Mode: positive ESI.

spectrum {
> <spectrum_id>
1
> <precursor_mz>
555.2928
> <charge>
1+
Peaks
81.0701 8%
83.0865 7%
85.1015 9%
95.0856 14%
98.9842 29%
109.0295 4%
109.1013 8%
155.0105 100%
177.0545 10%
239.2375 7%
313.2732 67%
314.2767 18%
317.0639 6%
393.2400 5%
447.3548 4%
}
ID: Fragment formulas: 313.2732 C19H37O3+, 155.0105 C3H8O5P+, 98.9842 H4O4P+. Likely the lipid LPI 16:0 (C25H49O12P, [M+H-H2O]+). It comes off at 5.0 min.

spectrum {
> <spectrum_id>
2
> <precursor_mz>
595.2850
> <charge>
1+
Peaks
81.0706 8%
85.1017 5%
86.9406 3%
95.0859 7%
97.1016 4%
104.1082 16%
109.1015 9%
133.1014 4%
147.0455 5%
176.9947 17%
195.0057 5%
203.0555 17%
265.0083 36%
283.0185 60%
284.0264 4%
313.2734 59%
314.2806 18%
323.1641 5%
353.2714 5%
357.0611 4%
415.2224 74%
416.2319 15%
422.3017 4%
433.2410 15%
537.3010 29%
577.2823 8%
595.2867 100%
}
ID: Losses from the precursor: C6H12O6 to 415.2224. Fragments: 415.2224 C19H37NaO6P+, 313.2734 C19H37O3+, 283.0185 C6H13NaO9P+. Likely the lipid LPI 16:0 (C25H49O12P, [M+Na]+). It comes off at 5.0 min.

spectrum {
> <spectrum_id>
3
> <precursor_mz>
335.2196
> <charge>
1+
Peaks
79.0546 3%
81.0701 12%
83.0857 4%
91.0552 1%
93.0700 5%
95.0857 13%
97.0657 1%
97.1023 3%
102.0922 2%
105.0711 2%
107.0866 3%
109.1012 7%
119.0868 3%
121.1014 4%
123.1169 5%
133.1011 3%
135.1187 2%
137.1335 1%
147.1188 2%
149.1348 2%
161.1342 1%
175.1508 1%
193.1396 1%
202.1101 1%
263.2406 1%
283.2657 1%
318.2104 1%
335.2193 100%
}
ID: C18H32NaO4+; most likely C18H32O4 as [M+Na]+. No structure assigned. It comes off at 5.0 min.

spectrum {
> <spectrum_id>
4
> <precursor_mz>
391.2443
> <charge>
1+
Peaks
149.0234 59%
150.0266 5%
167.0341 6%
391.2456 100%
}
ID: Best ion formula, uncertain: C21H36NaO5+. It comes off at 5.1 min.

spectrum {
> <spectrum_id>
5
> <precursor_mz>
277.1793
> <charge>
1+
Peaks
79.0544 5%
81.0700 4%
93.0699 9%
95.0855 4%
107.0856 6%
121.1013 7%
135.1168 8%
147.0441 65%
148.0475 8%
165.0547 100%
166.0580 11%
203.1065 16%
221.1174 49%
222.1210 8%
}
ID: Losses from the precursor: C4H8 to 221.1174. Main product ions: 221.1174 C13H17O3+, 203.1065 C13H15O2+, 165.0547 C9H9O3+, 147.0441 C9H7O2+, 135.1168 C10H15+, 93.0699 C7H9+. [M+H]+ of C17H24O3, probably 3,5-Di-tert-butyl-4-hydroxycinnamic acid, (E)-, CC(C)(C)c1cc(C=CC(=O)O)cc(C(C)(C)C)c1O. It comes off at 5.1 min.
Chance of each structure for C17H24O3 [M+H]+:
3,5-Di-tert-butyl-4-hydroxycinnamic acid, (E)-, CC(C)(C)c1cc(C=CC(=O)O)cc(C(C)(C)C)c1O 0.71
none of these 0.29

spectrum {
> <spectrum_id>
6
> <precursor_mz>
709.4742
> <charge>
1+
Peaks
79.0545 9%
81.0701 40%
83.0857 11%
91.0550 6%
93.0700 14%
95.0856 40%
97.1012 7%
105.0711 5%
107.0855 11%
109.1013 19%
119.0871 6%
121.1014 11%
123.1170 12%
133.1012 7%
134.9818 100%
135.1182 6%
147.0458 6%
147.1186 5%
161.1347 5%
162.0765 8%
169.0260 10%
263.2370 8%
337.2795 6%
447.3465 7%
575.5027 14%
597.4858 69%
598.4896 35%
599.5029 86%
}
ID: C38H71NaO8P+; most likely C38H71O8P as [M+Na]+. No structure assigned. Class: Glycerophospholipids. It comes off at 5.1 min.
Chance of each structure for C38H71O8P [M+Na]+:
CCCCCC=CCC=CCCCCCCCC(=O)OC(COC(=O)CCCCCCCCCCCCCCC)COP(=O)(O)OC 0.30
CCCC=CCC=CCCCCCCCC(=O)OC(COC(=O)CCCCCCCCCCCCCCCCC)COP(=O)(O)OC 0.07
none of these 0.63

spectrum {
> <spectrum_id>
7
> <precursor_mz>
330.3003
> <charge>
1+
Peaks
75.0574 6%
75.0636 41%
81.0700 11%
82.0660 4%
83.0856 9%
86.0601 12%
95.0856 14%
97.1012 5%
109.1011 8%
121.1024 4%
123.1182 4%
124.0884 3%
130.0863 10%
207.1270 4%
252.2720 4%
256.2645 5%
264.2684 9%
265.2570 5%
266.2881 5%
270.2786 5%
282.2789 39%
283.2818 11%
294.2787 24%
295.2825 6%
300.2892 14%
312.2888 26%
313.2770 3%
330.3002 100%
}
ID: Losses from the precursor: H2O to 312.2888, CH2O to 300.2892, 2 H2O to 294.2787, C2H4O2 to 270.2786. Ion formula C19H40NO3+; adduct and structure open. It comes off at 5.1 min.

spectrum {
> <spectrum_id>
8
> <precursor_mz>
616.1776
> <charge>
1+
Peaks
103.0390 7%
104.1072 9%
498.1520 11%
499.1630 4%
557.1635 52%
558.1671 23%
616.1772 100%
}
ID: By mass alone: 104.1072 C5H14NO+, 103.0390 C4H7O3+. Possible markers: 104.1072 (choline). It comes off at 5.1 min.

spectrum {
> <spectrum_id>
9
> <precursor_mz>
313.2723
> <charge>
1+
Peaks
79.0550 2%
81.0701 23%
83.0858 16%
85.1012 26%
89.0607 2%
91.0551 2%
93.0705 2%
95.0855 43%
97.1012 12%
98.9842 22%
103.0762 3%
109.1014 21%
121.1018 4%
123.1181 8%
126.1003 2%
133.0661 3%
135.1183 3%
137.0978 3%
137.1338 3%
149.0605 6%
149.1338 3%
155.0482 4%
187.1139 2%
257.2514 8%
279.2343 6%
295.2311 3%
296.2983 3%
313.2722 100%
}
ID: Fragment formulas: 95.0855 C7H11+, 85.1012 C6H13+. A weak lead: MG 16:0, C19H38O4, [M+H-H2O]+. It comes off at 5.1 min.

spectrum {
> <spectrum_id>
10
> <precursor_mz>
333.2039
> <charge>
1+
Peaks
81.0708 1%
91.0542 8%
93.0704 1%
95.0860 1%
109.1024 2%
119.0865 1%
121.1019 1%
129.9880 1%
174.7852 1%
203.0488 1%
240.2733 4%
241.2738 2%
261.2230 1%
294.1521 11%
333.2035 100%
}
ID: Ion formula C18H30NaO4+; adduct and structure open. A better scan would help confirm this. It comes off at 5.2 min.

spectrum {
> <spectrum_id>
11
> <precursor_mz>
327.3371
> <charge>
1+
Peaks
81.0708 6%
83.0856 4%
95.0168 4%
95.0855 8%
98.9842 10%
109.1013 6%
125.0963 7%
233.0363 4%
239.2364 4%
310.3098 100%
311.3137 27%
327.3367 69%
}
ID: Losses from the precursor: NH3 to 310.3098. Candidate ion formulas, none certain: C20H43N2O+ 0.87. If right, neutral C20H42N2O, [M+H]+. Under C20H43N2O+: main product ions: 310.3098 C20H40NO+, 95.0855 C7H11+. It comes off at 5.2 min.

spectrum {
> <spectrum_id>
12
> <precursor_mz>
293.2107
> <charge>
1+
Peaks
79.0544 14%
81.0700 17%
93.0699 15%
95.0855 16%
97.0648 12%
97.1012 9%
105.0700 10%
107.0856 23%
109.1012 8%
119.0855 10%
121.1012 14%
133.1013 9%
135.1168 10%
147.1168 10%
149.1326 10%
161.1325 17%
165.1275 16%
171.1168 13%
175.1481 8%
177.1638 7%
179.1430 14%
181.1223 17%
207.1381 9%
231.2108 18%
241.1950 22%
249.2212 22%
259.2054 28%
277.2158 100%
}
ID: Losses from the precursor: CO2 to 249.2212. Best ion formula, uncertain: C18H29O3+. It comes off at 5.2 min.

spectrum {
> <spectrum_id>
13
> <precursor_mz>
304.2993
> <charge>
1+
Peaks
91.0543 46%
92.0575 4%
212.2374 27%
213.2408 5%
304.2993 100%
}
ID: Assigned ions: 212.2374 C14H30N+, 91.0543 C7H7+. [M]+ of C21H38N; a weak lead is Benzododecinium, CCCCCCCCCCCC[N+](C)(C)Cc1ccccc1 or something close to it. Class: Benzene and substituted derivatives. It comes off at 5.2 min.
Chance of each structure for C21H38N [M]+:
Benzododecinium, CCCCCCCCCCCC[N+](C)(C)Cc1ccccc1 0.67
none of these 0.33

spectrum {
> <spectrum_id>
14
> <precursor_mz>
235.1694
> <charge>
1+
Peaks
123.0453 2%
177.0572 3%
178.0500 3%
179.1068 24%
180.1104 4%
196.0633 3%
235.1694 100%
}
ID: Losses from the precursor: C4H8 to 179.1068. Ion formula C15H23O2+; adduct and structure open. A better scan would help confirm this. It comes off at 5.2 min.

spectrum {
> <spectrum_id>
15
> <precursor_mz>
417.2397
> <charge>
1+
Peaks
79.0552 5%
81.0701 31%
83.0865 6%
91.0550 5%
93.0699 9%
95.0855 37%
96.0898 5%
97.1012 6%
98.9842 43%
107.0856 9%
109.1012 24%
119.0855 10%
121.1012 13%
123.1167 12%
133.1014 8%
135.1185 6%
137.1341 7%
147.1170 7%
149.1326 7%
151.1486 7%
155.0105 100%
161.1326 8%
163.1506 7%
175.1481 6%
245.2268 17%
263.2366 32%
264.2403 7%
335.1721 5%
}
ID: Main product ions: 263.2366 C18H31O+, 155.0105 C3H8O5P+, 98.9842 H4O4P+, 95.0855 C7H11+. Best ion formula, uncertain: C21H38O6P+. It comes off at 5.2 min.
Chance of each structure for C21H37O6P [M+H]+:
CPA(18:2(9Z,12Z)/0:0), CCCCCC=CCC=CCCCCCCCC(=O)OCC1COP(=O)(O)O1 0.43
none of these 0.57

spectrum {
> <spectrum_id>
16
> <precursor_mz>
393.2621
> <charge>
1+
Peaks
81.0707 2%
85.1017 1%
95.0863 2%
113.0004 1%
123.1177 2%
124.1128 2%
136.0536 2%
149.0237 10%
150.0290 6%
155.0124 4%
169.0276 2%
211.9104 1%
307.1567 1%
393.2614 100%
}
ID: Best ion formula, uncertain: C21H38NaO5+. It comes off at 5.2 min.

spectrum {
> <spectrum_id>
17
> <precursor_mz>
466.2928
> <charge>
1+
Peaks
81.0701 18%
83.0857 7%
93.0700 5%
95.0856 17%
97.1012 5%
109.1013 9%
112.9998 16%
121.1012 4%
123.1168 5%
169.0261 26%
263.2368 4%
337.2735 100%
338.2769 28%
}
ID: Fragments: 337.2735 C21H37O3+, 169.0261 C4H10O5P+, 95.0856 C7H11+, 81.0701 C6H9+. [M+NH4]+ of C22H41O7P; a weak lead is CCCCCC=CCC=CCCCCCCCC(=O)OCC(O)COP(=O)(O)OC or something close to it. Class: Glycerophospholipids. It comes off at 5.3 min.
Chance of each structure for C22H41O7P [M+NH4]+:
CCCCCC=CCC=CCCCCCCCC(=O)OCC(O)COP(=O)(O)OC 0.52
CCCCCC=CCC=CCCCCCCCC(=O)OC(CO)COP(=O)(O)OC (in silico) 0.04
none of these 0.44

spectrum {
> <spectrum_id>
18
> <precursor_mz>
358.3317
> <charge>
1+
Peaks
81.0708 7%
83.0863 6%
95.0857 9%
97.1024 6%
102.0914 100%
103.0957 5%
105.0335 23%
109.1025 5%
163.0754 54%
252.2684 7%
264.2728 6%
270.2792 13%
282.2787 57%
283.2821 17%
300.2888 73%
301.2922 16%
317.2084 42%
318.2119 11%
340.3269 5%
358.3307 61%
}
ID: C21H44NO3+; most likely C21H43NO3 as [M+H]+. No structure assigned. It comes off at 5.3 min.

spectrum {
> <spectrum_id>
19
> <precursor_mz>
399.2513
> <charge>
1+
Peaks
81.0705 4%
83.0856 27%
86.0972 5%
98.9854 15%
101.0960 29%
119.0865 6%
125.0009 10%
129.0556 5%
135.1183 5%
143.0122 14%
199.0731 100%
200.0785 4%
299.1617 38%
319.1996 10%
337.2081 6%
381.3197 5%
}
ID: Fragment formulas: 299.1617 C12H28O6P+, 199.0731 C6H16O5P+, 101.0960 C6H13O+, 83.0856 C6H11+. [M+H]+ of C18H39O7P, probably Tri(butoxyethyl)phosphate, CCCCOCCOP(=O)(OCCOCCCC)OCCOCCCC. Class: Organic phosphoric acids and derivatives. It comes off at 5.3 min.
Chance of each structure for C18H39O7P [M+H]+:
Tri(butoxyethyl)phosphate, CCCCOCCOP(=O)(OCCOCCCC)OCCOCCCC 0.87
none of these 0.13

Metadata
Sample origin: Zea mays
MS platform: Q-Exactive
Preparation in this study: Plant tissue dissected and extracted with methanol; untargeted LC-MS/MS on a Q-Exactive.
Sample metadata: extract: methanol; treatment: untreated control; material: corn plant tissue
Study: Corn-Bacillus Interaction V
